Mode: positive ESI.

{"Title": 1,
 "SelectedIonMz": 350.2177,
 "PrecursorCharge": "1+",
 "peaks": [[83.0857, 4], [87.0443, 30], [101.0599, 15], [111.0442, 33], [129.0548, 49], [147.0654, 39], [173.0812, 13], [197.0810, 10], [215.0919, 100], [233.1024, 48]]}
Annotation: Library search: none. Candidate ion formulas, none certain: C16H32NO7+, score 0.69. Top candidate: [M+NH4]+ of C16H28O7. Under C16H32NO7+: fragment formulas: 233.1024 C10H17O6+, 173.0812 C8H13O4+, 147.0654 C6H11O4+, 129.0548 C6H9O3+, 111.0442 C6H7O2+, 101.0599 C5H9O2+, 87.0443 C4H7O2+, 83.0857 C6H11+. tR 436 s.

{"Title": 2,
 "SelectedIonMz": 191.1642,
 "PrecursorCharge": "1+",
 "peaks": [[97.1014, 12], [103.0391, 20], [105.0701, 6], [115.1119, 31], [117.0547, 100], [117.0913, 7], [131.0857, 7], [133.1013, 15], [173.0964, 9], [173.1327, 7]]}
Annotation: Composition C10H23O3+; not identified further. A better scan would help confirm this. Much of the strong signal is not assigned to this ion. tR 428 s.

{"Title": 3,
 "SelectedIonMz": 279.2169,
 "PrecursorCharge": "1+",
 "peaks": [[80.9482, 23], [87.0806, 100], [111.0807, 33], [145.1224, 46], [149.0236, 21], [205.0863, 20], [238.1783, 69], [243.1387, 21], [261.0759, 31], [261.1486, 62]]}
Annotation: Ion C14H31O5+, likely [M+H]+ of C14H30O5; structure open. tR 410 s.

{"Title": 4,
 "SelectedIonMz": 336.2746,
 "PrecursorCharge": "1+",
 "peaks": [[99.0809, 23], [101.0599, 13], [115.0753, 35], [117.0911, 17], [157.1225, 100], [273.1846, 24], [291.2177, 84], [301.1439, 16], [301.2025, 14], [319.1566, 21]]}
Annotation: Tentative composition C17H38NO5+. tR 453 s.
Assigned peaks: 99.0809 = C6H11O+ | 101.0599 = C5H9O2+ | 115.0753 = C6H11O2+ | 117.0911 = C6H13O2+ | 157.1225 = C9H17O2+ | 291.2177 = C15H31O5+ loss of C2H7N

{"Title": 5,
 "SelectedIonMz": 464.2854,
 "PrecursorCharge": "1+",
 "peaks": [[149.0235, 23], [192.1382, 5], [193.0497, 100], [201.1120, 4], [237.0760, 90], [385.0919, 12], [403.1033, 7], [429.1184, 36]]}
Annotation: Ion C22H42NO9+, likely [M+NH4]+ of C22H38O9; structure open. A better scan would help confirm this. tR 451 s.
Assigned peaks: 149.0235 = C8H5O3+ | 192.1382 = C12H18NO+ | 193.0497 = C10H9O4+ | 201.1120 = C10H17O4+ | 237.0760 = C12H13O5+

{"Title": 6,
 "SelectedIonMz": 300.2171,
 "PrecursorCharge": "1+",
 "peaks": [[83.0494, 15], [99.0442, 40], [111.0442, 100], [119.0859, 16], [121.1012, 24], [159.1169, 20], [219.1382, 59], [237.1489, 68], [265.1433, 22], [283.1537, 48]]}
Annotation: Ion C16H30NO4+, likely [M+NH4]+ of C16H26O4; structure open. tR 427 s.
Assigned peaks: 83.0494 = C5H7O+ | 99.0442 = C5H7O2+ | 111.0442 = C6H7O2+ | 119.0859 = C9H11+ | 121.1012 = C9H13+ | 159.1169 = C12H15+ | 219.1382 = C14H19O2+ loss of C2H11NO2 | 237.1489 = C14H21O3+ loss of C2H9NO

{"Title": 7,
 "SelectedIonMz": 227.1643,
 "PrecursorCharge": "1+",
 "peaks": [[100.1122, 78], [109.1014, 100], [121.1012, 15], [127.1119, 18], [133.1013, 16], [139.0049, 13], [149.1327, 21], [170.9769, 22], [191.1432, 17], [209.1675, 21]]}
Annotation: Ion C13H23O3+, likely [M+H]+ of C13H22O3; structure open. tR 411 s.
Assigned peaks: 109.1014 = C8H13+ | 121.1012 = C9H13+ | 127.1119 = C8H15O+ | 133.1013 = C10H13+ loss of C3H10O3 | 149.1327 = C11H17+ loss of C2H6O3 | 191.1432 = C13H19O+ loss of 2 H2O

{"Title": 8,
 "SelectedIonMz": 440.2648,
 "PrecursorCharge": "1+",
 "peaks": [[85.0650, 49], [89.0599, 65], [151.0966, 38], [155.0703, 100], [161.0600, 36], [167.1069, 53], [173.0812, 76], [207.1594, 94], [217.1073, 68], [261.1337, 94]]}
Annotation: Tentative composition C23H38NO7+. tR 471 s.
Assigned peaks: 85.0650 = C5H9O+ | 89.0599 = C4H9O2+ | 151.0966 = C6H15O4+ | 155.0703 = C8H11O3+ | 161.0600 = C10H9O2+ | 167.1069 = C10H15O2+ | 173.0812 = C8H13O4+ | 207.1594 = C10H23O4+ | 217.1073 = C10H17O5+ | 261.1337 = C12H21O6+

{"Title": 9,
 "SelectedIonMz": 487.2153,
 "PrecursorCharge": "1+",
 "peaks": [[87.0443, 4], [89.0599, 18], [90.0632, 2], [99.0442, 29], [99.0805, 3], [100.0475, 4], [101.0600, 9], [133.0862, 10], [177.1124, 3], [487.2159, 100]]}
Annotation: Ion C21H36NaO11+, likely [M+Na]+ of C21H36O11; structure open. Another ion of the same compound would help confirm this. tR 438 s.
Assigned peaks: 87.0443 = C4H7O2+ | 89.0599 = C4H9O2+ | 99.0442 = C5H7O2+ | 99.0805 = C6H11O+ | 101.0600 = C5H9O2+ | 133.0862 = C6H13O3+ | 177.1124 = C8H17O4+ | 487.2159 = precursor

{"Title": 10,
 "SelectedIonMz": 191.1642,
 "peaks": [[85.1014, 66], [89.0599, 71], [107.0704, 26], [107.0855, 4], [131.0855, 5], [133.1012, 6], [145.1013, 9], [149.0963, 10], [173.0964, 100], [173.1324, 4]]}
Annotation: Ion C10H23O3+, likely [M+H]+ of C10H22O3; structure open. Likely class: Organooxygen compounds. tR 456 s.
Assigned peaks: 85.1014 = C6H13+ | 89.0599 = C4H9O2+ | 107.0704 = C4H11O3+ loss of C6H12
Candidates for C10H22O3 [M+H]+, with the chance of each: 0.29 2-[2-(Hexyloxy)ethoxy]ethanol, CCCCCCOCCOCCO | 0.04 2-[2-(3-methylpentoxy)ethoxy]ethanol, CCC(C)CCOCCOCCO | 0.67 something else

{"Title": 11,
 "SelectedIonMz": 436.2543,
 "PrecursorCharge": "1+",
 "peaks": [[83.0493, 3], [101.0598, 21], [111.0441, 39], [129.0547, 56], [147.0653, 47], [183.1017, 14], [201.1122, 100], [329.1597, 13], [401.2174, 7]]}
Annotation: [M+NH4]+ of C20H34O9, probably (AA-BD)2 linear, O=C(O)CCCCC(=O)OCCCCOC(=O)CCCCC(=O)OCCCCO. Likely class: Hydroxy acids and derivatives. tR 449 s.
Assigned peaks: 101.0598 = C5H9O2+ | 111.0441 = C6H7O2+ | 129.0547 = C6H9O3+ | 147.0653 = C6H11O4+ | 183.1017 = C10H15O3+ | 201.1122 = C10H17O4+ | 401.2174 = C20H33O8+ loss of H2O + NH3
Candidates for C20H34O9 [M+NH4]+, with the chance of each: 0.82 (AA-BD)2 linear, O=C(O)CCCCC(=O)OCCCCOC(=O)CCCCC(=O)OCCCCO | 0.18 something else

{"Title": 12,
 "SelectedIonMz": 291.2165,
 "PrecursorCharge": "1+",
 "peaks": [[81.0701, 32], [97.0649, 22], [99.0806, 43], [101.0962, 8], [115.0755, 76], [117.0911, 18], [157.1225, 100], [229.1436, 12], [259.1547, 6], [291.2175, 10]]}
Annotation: Ion C15H31O5+, likely [M+H]+ of C15H30O5; structure open. tR 450 s.
Assigned peaks: 81.0701 = C6H9+ | 97.0649 = C6H9O+ | 99.0806 = C6H11O+ | 101.0962 = C6H13O+ | 115.0755 = C6H11O2+ | 117.0911 = C6H13O2+ | 157.1225 = C9H17O2+ | 229.1436 = C12H21O4+ loss of C3H10O | 291.2175 = precursor
Candidates for C15H30O5 [M+H]+, with the chance of each: 0.30 C=CCOCC(C)OCC(C)OCC(C)OCC(C)O | 0.24 C=CCOCC(CC)(CO)COCC(CC)(CO)CO | 0.46 something else

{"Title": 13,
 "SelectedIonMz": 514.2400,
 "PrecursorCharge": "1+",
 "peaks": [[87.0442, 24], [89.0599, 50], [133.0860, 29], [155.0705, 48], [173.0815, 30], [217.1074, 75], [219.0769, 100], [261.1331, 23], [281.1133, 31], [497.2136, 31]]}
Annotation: Ion C23H36N3O10+, likely [M+NH4]+ of C23H32N2O10; structure open. tR 446 s.
Assigned peaks: 87.0442 = C4H7O2+ | 89.0599 = C4H9O2+ | 133.0860 = C6H13O3+ | 155.0705 = C8H11O3+ | 173.0815 = C8H13O4+ | 217.1074 = C10H17O5+ | 219.0769 = C11H11N2O3+ | 261.1331 = C12H21O6+ | 281.1133 = C13H17N2O5+ | 497.2136 = C23H33N2O10+ loss of NH3

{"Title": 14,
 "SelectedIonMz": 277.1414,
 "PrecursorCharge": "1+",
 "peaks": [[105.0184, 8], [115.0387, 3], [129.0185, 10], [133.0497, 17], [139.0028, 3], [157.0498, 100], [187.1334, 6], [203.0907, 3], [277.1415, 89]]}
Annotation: Tentative composition C14H22NaO4+. Another ion of the same compound would help confirm this. tR 429 s.
Assigned peaks: 105.0184 = C3H5O4+ | 129.0185 = C5H5O4+ | 133.0497 = C5H9O4+ | 157.0498 = C7H9O4+ | 187.1334 = C10H19O3+ loss of C4H3NaO | 277.1415 = precursor

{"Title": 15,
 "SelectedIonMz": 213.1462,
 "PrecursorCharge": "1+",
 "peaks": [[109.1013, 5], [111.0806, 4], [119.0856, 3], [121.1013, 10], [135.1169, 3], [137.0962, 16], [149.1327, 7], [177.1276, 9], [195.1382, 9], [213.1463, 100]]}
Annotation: Composition C10H22NaO3+; not identified further. Another ion of the same compound would help confirm this. tR 412 s.

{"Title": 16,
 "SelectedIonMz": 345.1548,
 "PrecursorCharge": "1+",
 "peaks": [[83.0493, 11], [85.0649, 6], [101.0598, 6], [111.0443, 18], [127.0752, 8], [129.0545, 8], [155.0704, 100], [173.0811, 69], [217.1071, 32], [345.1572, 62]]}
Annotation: Possibly a dimer of the ion at 173.0811. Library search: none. Candidate ion formulas, none certain: C16H25O8+, score 0.83. Under C16H25O8+: peaks explained: 217.1071 C10H17O5+, 173.0811 C8H13O4+, 155.0704 C8H11O3+, 129.0545 C6H9O3+, 127.0752 C7H11O2+, 111.0443 C6H7O2+, 101.0598 C5H9O2+, 85.0649 C5H9O+, 83.0493 C5H7O+. tR 468 s.

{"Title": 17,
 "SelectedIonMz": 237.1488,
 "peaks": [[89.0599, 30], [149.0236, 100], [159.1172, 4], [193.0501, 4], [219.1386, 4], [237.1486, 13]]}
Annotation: Ion C14H21O3+, likely [M+H]+ of C14H20O3; structure open. Much of the strong signal is not assigned to this ion. tR 404 s.

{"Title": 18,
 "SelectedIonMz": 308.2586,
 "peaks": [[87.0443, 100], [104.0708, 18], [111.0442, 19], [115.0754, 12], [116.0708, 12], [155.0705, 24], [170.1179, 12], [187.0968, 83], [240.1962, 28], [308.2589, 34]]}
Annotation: Tentative composition C19H34NO2+. tR 411 s.
Assigned peaks: 87.0443 = C4H7O2+ | 104.0708 = C4H10NO2+ | 111.0442 = C6H7O2+ | 115.0754 = C6H11O2+ | 116.0708 = C5H10NO2+ | 170.1179 = C9H16NO2+ | 240.1962 = C14H26NO2+ loss of C5H8 | 308.2589 = precursor

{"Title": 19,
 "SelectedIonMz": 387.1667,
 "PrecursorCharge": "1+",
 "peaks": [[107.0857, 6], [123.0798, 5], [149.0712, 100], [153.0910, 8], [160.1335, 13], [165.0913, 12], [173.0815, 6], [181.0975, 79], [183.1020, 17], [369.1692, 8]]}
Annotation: Ion C19H23N4O5+, likely [M+H]+ of C19H22N4O5; structure open. Likely class: Benzene and substituted derivatives. tR 420 s.
Assigned peaks: 107.0857 = C8H11+ | 123.0798 = C8H11O+ | 149.0712 = C8H9N2O+ | 153.0910 = C9H13O2+ | 165.0913 = C10H13O2+ | 181.0975 = C9H13N2O2+
Candidates for C19H22N4O5 [M+H]+, with the chance of each: 0.10 COC(=O)Nc1cc(NC(=O)Nc2ccc(C)c(NC(=O)OC)c2)ccc1C | 0.09 COC(=O)Nc1ccc(C)c(NC(=O)Nc2ccc(C)c(NC(=O)OC)c2)c1 | 0.06 COC(=O)Nc1cc(NC(=O)Nc2cccc(NC(=O)OC)c2C)ccc1C | 0.75 something else

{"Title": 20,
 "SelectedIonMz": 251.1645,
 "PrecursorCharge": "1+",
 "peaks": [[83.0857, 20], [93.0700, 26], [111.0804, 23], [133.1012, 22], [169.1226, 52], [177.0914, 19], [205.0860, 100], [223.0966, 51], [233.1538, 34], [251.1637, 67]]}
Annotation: Ion C15H23O3+, likely [M+H]+ of C15H22O3; structure open. tR 392 s.
Assigned peaks: 83.0857 = C6H11+ | 93.0700 = C7H9+ | 111.0804 = C7H11O+ | 133.1012 = C10H13+ | 169.1226 = C10H17O2+ loss of C5H6O | 177.0914 = C11H13O2+ loss of C4H10O | 233.1538 = C15H21O2+ loss of H2O | 251.1637 = precursor

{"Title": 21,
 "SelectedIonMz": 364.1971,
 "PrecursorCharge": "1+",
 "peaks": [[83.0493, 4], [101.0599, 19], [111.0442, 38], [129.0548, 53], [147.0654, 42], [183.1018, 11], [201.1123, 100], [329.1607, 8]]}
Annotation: [M+NH4]+ of C16H26O8; best candidate, uncertain: 6-[4-(5-carboxypentanoyloxy)butoxy]-6-oxohexanoic acid, O=C(O)CCCCC(=O)OCCCCOC(=O)CCCCC(=O)O. Likely class: Carboxylic acids and derivatives. tR 401 s.
Assigned peaks: 101.0599 = C5H9O2+ | 111.0442 = C6H7O2+ | 129.0548 = C6H9O3+ | 147.0654 = C6H11O4+ | 183.1018 = C10H15O3+ | 201.1123 = C10H17O4+ | 329.1607 = C16H25O7+ loss of H2O + NH3
Candidates for C16H26O8 [M+NH4]+, with the chance of each: 0.63 6-[4-(5-carboxypentanoyloxy)butoxy]-6-oxohexanoic acid, O=C(O)CCCCC(=O)OCCCCOC(=O)CCCCC(=O)O | 0.15 6-[3-(5-carboxypentanoyloxy)butoxy]-6-oxohexanoic acid, CC(CCOC(=O)CCCCC(=O)O)OC(=O)CCCCC(=O)O | 0.22 something else

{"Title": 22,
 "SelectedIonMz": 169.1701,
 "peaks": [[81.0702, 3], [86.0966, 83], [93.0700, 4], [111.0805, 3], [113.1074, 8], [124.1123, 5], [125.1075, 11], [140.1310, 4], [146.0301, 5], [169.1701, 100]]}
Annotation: Ion C10H21N2+, likely [M+H]+ of C10H20N2; structure open. tR 391 s.
Assigned peaks: 86.0966 = C5H12N+ loss of C5H9N | 113.1074 = C6H13N2+ loss of C4H8 | 124.1123 = C8H14N+ loss of C2H7N | 125.1075 = C7H13N2+ loss of C3H8 | 169.1701 = precursor

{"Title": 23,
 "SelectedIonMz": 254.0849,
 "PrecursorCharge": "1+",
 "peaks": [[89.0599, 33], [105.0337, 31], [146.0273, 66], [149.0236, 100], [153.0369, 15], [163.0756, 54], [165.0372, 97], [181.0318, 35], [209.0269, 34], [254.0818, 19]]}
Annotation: Ion C12H16NO3S+, likely [M+H]+ of C12H15NO3S; structure open. tR 470 s.
Assigned peaks: 105.0337 = C7H5O+ | 146.0273 = C5H8NO2S+ | 149.0236 = C8H5O3+ | 153.0369 = C8H9OS+ | 163.0756 = C10H11O2+ loss of C2H5NOS | 165.0372 = C9H9OS+ loss of C3H7NO2 | 181.0318 = C9H9O2S+ loss of C3H7NO | 209.0269 = C10H9O3S+ loss of C2H7N | 254.0818 = precursor
Candidates for C12H15NO3S [M+H]+, with the chance of each: 0.12 Benzoyl-dl-methionine, CSCCC(NC(=O)c1ccccc1)C(=O)O | 0.03 S-(3-hydroxy-4-propanoylphenyl) N,N-dimethylcarbamothioate, CCC(=O)c1ccc(SC(=O)N(C)C)cc1O | 0.85 something else

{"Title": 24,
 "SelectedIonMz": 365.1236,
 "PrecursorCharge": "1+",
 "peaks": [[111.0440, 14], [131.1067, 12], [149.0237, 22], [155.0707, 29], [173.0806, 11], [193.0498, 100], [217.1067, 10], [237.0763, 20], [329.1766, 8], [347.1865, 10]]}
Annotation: Ion C18H21O8+, likely [M+H]+ of C18H20O8; structure open. tR 405 s.
Assigned peaks: 111.0440 = C6H7O2+ | 131.1067 = C7H15O2+ | 149.0237 = C8H5O3+ | 155.0707 = C8H11O3+ | 173.0806 = C8H13O4+ | 193.0498 = C10H9O4+ | 217.1067 = C10H17O5+ | 237.0763 = C12H13O5+
Candidates for C18H20O8 [M+H]+, with the chance of each: 0.17 O=C1CCCCC(=O)OCCOC(=O)c2cccc(c2)C(=O)OCCO1 | 0.04 O=C1CCCCC(=O)OCCOC(=O)c2ccccc2C(=O)OCCO1 (in silico) | 0.79 something else

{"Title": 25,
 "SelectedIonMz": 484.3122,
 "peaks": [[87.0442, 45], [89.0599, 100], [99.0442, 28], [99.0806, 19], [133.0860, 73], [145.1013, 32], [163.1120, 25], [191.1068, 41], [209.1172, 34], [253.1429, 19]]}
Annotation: Ion C22H46NO10+, likely [M+NH4]+ of C22H42O10; structure open. tR 442 s.
Assigned peaks: 87.0442 = C4H7O2+ | 89.0599 = C4H9O2+ | 99.0442 = C5H7O2+ | 99.0806 = C6H11O+ | 133.0860 = C6H13O3+ | 145.1013 = C11H13+ | 163.1120 = C11H15O+ | 191.1068 = C12H15O2+ | 209.1172 = C12H17O3+ | 253.1429 = C14H21O4+

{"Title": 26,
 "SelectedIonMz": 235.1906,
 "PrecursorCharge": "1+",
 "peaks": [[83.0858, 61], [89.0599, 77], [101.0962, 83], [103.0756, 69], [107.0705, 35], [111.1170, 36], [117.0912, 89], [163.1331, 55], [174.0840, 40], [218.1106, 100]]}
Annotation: Ion C12H27O4+, likely [M+H]+ of C12H26O4; structure open. tR 394 s.
Assigned peaks: 83.0858 = C6H11+ | 89.0599 = C4H9O2+ | 101.0962 = C6H13O+ | 103.0756 = C5H11O2+ | 107.0705 = C4H11O3+ | 111.1170 = C8H15+ | 117.0912 = C6H13O2+ | 163.1331 = C8H19O3+ loss of C4H8O

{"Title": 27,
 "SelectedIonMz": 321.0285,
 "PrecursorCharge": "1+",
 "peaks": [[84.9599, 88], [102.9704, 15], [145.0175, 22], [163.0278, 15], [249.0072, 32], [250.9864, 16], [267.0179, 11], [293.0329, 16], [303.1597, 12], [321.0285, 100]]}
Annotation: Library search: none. No confident formula. Mass differences fit CO to 293.0329. tR 402 s.

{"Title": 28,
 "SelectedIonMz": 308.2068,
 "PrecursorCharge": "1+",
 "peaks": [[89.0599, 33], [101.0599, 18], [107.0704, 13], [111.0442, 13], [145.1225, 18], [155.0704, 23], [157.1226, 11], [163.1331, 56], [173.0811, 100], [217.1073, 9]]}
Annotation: Composition C14H30NO6+; not identified further. tR 461 s.
Assigned peaks: 89.0599 = C4H9O2+ | 101.0599 = C5H9O2+ | 107.0704 = C4H11O3+ | 111.0442 = C6H7O2+ | 145.1225 = C8H17O2+ | 155.0704 = C8H11O3+ | 157.1226 = C9H17O2+ | 163.1331 = C8H19O3+

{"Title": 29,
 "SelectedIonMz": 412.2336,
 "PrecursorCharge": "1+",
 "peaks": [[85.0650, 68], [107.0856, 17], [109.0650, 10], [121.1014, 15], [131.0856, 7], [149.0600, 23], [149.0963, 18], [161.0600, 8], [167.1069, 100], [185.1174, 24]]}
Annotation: Ion C21H34NO7+, likely [M+NH4]+ of C21H30O7; structure open. tR 472 s.
Assigned peaks: 85.0650 = C5H9O+ | 107.0856 = C8H11+ | 109.0650 = C7H9O+ | 121.1014 = C9H13+ | 131.0856 = C10H11+ | 149.0600 = C9H9O2+ | 149.0963 = C10H13O+ | 161.0600 = C10H9O2+ | 167.1069 = C10H15O2+ | 185.1174 = C10H17O3+

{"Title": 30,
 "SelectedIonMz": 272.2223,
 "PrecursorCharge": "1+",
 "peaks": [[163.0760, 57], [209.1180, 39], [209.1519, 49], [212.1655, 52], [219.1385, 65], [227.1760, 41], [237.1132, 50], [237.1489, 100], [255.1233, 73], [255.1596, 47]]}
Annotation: Composition C15H30NO3+; not identified further. Much of the strong signal is not assigned to this ion. tR 387 s.

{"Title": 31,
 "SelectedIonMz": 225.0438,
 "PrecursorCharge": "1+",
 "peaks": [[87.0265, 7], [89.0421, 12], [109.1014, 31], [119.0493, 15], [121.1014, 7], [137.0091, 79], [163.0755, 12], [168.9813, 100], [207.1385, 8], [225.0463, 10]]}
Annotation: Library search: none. No confident formula. Mass differences fit C4H8 to 168.9813. tR 414 s.

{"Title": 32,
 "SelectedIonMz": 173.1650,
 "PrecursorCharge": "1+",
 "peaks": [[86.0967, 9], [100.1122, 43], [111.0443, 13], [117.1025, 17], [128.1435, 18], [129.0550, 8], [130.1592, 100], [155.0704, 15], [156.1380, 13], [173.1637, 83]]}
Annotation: Tentative composition C9H21N2O+. The call may need more than this one scan. tR 440 s.
Assigned peaks: 86.0967 = C5H12N+ loss of C4H9NO | 100.1122 = C6H14N+ loss of C3H7NO | 117.1025 = C5H13N2O+ loss of C4H8 | 128.1435 = C8H18N+ loss of CH3NO | 130.1592 = C8H20N+ loss of HNCO | 156.1380 = C9H18NO+ loss of NH3 | 173.1637 = precursor
Candidates for C9H20N2O [M+H]+, with the chance of each: 0.38 1,1-dibutylurea, CCCCN(CCCC)C(N)=O | 0.62 something else

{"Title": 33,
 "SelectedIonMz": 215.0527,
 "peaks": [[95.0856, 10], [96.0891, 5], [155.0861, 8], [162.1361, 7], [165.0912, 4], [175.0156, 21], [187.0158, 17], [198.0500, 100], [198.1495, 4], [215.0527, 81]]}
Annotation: Tentative composition C13H11OS+. tR 442 s.
Assigned peaks: 155.0861 = C12H11+ loss of COS | 198.0500 = C13H10S+• | 215.0527 = precursor
Candidates for C13H10OS [M+H]+, with the chance of each: 0.22 9H-thioxanthene 10-oxide, O=S1c2ccccc2Cc2ccccc21 | 0.04 1-methyldibenzothiophene 5-oxide, Cc1cccc2c1-c1ccccc1S2=O | 0.74 something else

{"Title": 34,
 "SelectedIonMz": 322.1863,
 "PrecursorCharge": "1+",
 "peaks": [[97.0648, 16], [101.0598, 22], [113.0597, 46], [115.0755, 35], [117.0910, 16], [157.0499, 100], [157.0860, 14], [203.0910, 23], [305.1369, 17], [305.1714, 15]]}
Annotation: Tentative composition C14H28NO7+. tR 425 s.
Assigned peaks: 97.0648 = C6H9O+ | 101.0598 = C5H9O2+ | 113.0597 = C6H9O2+ | 115.0755 = C6H11O2+ | 117.0910 = C6H13O2+ | 157.0499 = C7H9O4+ | 157.0860 = C8H13O3+ | 203.0910 = C9H15O5+

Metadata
Source given for the study: environmental samples
MS platform: Q Exactive
Sample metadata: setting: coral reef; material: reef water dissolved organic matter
Project: Moorea2021 Diel PearlJam Recharge
